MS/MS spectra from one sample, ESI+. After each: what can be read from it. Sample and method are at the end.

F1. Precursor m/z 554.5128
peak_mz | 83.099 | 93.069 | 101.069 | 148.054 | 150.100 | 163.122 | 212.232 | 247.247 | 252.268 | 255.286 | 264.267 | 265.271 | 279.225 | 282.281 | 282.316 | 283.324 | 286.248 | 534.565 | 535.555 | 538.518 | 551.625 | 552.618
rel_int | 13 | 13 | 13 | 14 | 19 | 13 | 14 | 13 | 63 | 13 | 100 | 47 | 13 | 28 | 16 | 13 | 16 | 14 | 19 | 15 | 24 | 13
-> Likely the lipid Cer 34:1;O3 (C34H67NO4, [M+H]+). tR 728 s.

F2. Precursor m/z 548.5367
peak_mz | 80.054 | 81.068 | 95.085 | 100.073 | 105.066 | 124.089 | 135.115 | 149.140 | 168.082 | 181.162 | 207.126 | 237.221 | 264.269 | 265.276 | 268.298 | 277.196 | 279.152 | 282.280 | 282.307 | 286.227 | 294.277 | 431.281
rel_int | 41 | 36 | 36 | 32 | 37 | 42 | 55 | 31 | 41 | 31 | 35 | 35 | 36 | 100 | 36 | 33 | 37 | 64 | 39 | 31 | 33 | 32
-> Tentative composition C36H70NO2+. A better scan would help confirm this. tR 728 s.

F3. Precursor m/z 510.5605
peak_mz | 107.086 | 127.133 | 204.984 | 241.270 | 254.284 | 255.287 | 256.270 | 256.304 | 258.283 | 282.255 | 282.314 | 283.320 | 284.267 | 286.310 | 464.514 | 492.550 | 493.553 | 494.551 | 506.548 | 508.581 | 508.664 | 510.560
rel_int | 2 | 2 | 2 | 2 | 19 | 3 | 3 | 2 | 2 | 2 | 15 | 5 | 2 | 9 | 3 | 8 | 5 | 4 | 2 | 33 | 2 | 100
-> Tentative composition C34H72NO+. Estimated probability 0.82. tR 747 s.
Assigned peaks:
- 510.560 = precursor
- 492.550 = C34H70N+
- 286.310 = C18H40NO+
- 282.314 = C19H40N+
- 254.284 = C17H36N+

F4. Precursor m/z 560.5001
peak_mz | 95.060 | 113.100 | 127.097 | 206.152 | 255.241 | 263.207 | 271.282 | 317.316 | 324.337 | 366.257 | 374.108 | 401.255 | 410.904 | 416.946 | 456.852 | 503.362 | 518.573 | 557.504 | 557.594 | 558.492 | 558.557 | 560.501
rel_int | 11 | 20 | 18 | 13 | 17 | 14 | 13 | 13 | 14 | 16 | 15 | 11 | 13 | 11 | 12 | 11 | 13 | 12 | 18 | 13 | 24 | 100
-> The ion is C34H67NNaO3+. This ion alone may not settle the call. Much of the strong signal is not assigned to this ion. tR 778 s.

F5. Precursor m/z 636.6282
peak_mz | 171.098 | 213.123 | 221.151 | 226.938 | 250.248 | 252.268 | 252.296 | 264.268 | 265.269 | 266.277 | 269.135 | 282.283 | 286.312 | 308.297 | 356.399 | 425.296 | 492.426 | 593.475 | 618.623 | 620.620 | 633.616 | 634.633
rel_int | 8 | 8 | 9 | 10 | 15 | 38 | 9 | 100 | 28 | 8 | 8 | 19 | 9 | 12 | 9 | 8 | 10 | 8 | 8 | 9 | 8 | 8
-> C41H82NO3+; most likely C41H81NO3 as [M+H]+. No structure assigned. Likely class: Sphingolipids. Estimated probability 0.81. tR 704 s.
Assigned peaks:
- 264.268 = C18H34N+
- 252.268 = C17H34N+

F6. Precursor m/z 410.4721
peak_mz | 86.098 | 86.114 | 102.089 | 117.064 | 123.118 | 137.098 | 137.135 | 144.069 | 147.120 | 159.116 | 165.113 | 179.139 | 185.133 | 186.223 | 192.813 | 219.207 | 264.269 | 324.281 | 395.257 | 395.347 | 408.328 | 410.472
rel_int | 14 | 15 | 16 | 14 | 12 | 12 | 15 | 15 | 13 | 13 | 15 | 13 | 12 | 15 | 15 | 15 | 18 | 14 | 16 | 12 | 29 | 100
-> Tentative composition C28H60N+. A better scan would help confirm this. Much of the strong signal is not assigned to this ion. tR 739 s.

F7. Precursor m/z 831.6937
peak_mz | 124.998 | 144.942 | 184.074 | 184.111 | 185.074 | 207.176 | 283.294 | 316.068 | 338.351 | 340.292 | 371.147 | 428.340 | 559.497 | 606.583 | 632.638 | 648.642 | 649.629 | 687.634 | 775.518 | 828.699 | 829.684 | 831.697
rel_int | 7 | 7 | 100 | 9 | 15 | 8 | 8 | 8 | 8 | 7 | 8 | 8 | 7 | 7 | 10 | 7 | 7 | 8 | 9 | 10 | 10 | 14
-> Likely the lipid SM 42:1;O3 (C47H95N2O7P, [M+H]+). Estimated probability 0.75. tR 733 s.
Assigned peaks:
- 831.697 = precursor
- 649.629 = C46H81O+
- 648.642 = C46H82N+
- 606.583 = C39H76NO3+
- 559.497 = C32H68N2O3P+
- 184.111 = C13H14N+
- 184.074 = C5H15NO4P+
- 124.998 = C4HN2O3+

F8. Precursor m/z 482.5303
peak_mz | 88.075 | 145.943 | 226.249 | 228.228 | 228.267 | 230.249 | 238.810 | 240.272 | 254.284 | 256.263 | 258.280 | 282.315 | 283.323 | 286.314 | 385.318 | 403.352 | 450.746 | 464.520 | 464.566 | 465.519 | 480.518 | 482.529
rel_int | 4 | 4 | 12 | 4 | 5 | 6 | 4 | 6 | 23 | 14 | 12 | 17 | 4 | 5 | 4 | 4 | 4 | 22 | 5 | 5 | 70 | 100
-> C32H68NO+; most likely C32H67NO as [M+H]+. No structure assigned. A better scan would help confirm this. Estimated probability 0.80. tR 779 s.
Structure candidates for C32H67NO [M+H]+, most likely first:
- N-hexadecylhexadecan-1-amine oxide, CCCCCCCCCCCCCCCC[NH+]([O-])CCCCCCCCCCCCCCCC: 0.21
- CCCCCCCCCCCCCCCCCC[NH+]([O-])CCCCCCCCCCCCCC (in silico): 0.04
- something else: 0.75
Assigned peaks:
- 482.529 = precursor
- 464.520 = C32H66N+
- 282.315 = C19H40N+
- 258.280 = C16H36NO+
- 256.263 = C16H34NO+
- 254.284 = C17H36N+
- 230.249 = C14H32NO+
- 88.075 = C4H10NO+

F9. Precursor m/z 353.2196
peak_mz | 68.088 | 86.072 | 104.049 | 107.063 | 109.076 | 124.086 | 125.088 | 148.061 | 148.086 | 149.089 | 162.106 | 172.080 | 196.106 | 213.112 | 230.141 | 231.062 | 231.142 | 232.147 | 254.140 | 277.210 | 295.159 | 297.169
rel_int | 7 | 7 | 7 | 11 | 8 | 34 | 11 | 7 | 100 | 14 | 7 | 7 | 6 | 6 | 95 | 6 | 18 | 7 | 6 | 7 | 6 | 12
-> Tentative composition C18H25N8+. Estimated probability 0.63. tR 797 s.
Assigned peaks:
- 297.169 = C15H19N7+•
- 254.140 = C14H16N5+
- 230.141 = C12H16N5+
- 213.112 = C12H13N4+
- 148.086 = C8H10N3+
- 148.061 = C6H6N5+
- 124.086 = C6H10N3+
- 109.076 = C6H9N2+
- 104.049 = C7H6N+
- 86.072 = C3H8N3+

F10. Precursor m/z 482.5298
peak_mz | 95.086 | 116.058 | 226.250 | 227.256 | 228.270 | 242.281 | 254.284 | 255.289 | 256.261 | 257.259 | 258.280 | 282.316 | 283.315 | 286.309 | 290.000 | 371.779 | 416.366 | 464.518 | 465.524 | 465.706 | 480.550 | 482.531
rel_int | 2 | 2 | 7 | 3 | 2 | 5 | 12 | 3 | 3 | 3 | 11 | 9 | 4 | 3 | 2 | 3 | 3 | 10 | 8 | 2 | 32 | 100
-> The ion is C32H68NO+. A better scan would help confirm this. tR 725 s.

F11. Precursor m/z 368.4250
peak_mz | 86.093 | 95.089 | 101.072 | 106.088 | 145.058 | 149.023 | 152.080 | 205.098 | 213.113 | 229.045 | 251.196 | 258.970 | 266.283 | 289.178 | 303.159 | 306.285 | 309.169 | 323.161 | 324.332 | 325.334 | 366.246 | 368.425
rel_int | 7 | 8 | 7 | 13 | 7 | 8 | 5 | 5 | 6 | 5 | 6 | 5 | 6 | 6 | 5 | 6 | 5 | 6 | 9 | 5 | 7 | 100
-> Tentative composition C25H54N+. tR 783 s.

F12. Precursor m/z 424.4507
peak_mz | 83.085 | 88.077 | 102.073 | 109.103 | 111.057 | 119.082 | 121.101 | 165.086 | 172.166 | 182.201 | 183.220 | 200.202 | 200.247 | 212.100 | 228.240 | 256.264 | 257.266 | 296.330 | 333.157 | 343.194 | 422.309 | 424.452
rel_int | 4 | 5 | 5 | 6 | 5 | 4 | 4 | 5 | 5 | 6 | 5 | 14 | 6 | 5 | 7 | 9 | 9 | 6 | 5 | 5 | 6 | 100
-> Tentative composition C28H58NO+. tR 775 s.

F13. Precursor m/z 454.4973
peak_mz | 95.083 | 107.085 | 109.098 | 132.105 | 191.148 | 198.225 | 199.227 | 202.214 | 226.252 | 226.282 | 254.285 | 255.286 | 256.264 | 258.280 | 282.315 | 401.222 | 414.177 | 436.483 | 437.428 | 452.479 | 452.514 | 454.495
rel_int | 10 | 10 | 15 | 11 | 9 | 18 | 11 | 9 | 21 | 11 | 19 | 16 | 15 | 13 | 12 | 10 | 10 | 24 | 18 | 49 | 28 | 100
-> Tentative composition C30H64NO+. tR 729 s.

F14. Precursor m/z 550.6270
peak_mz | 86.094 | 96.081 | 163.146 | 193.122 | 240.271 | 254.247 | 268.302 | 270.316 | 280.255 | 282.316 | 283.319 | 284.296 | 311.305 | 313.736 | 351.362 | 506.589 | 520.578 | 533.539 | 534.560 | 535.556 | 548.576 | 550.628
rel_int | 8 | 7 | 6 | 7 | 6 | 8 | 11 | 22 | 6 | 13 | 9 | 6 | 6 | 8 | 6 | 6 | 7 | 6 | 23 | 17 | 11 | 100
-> Tentative composition C38H80N+. A better scan would help confirm this. tR 701 s.

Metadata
Study organism: Pseudomonas aeruginosa group
Mass spectrometer: maXis
Study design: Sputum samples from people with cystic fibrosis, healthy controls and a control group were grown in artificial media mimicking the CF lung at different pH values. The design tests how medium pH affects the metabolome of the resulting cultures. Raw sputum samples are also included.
Setting: pH 7
Health: cystic fibrosis
Material: sputum culture in artificial CF medium
Study: WinCF pH Experiments
Accession: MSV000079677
